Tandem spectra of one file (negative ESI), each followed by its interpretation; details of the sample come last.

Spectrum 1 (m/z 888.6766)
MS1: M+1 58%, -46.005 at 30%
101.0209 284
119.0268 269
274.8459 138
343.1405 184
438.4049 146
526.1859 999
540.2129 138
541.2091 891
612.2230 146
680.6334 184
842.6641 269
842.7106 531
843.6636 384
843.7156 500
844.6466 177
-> Best ion formula, uncertain: C49H94NO12-. This scan alone may not settle the call. Some main peaks are unassigned, so the spectrum may be mixed. Retention 318 s. Collision energy 20.

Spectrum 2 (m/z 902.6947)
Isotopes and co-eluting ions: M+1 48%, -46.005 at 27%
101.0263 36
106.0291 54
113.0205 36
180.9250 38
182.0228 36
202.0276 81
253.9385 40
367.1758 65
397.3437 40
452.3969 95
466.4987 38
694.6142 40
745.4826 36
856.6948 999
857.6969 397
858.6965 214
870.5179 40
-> Ion formula C50H96NO12-; adduct and structure open. Retention 331 s. Collision energy 20.

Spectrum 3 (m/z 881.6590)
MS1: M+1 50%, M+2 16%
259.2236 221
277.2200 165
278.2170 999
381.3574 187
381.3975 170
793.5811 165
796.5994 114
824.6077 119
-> Best ion formula, uncertain: C54H89O9-. This scan alone may not settle the call. Retention 339 s. Collision energy 20.

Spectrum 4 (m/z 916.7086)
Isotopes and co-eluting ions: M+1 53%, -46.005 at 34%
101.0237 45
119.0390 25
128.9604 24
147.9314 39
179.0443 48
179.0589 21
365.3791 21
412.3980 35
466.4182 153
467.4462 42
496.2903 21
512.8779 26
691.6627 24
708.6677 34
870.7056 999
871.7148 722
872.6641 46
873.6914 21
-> Ion formula C51H98NO12-; adduct and structure open. This scan alone may not settle the call. Retention 346 s. Collision energy 20.
Peak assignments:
  870.7056 = C50H96NO10- loss of CH2O2
  467.4462 = C30H59O3-
  466.4182 = C33H54O-•
  101.0237 = C4H5O3-

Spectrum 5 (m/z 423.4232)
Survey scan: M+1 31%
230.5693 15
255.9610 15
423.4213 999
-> Best ion formula, uncertain: C28H55O2-. This scan alone may not settle the call. Retention 346 s. Collision energy 20.

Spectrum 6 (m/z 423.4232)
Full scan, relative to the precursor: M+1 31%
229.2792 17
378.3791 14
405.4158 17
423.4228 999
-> Best ion formula, uncertain: C28H55O2-. Retention 347 s. Collision energy 20.

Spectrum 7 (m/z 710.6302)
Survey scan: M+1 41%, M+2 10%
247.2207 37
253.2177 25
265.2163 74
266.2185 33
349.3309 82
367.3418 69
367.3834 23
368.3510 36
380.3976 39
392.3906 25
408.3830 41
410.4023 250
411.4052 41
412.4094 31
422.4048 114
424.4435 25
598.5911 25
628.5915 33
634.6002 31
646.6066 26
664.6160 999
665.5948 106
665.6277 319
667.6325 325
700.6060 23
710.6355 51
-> Ion formula C43H84NO6-; adduct and structure open. This scan alone may not settle the call. Retention 356 s. Collision energy 20.

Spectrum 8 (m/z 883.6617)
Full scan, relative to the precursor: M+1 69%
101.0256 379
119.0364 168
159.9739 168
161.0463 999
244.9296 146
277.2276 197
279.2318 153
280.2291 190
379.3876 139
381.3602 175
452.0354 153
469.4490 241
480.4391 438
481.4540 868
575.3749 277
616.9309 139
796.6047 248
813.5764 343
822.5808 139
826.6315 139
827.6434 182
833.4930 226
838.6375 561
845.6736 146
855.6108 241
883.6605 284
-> Best ion formula, uncertain: C54H91O9-. This scan alone may not settle the call. Some main peaks are unassigned, so the spectrum may be mixed. Retention 360 s. Collision energy 20.

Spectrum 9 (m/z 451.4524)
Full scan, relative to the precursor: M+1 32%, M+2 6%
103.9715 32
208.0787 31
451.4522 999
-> Best ion formula, uncertain: C30H59O2-. This scan alone may not settle the call. Retention 380 s. Collision energy 20.

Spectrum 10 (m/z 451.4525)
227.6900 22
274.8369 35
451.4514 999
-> Best ion formula, uncertain: C30H59O2-. This scan alone may not settle the call. Retention 381 s. Collision energy 20.

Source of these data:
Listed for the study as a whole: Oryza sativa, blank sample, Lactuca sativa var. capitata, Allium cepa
MS platform: Waters Xevo G2 Q-Tof
Run details: organism: Cucumis melo var. cantalupo; tissue: leaf, stem; growth med: soil (promix and vermiculite); cultivar: Lennon
Study: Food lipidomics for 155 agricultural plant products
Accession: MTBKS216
